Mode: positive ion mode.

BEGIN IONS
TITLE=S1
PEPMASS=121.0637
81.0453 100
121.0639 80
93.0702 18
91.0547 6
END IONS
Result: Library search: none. No confident formula. Mass differences fit CO to 93.0702. By mass alone: 93.0702 C7H9+, 91.0547 C7H7+, 81.0453 C4H5N2+. RT 10.9 min.

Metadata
Organism: Streptomyces albus
Mass spectrometer: Q Exactive
Preparation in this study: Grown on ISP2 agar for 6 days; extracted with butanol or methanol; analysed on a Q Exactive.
Sample metadata: strain: ATCC 21838; medium: ISP2 agar; time: 6 days
Dataset: Streptomyces albus ATCC 21838
Accession: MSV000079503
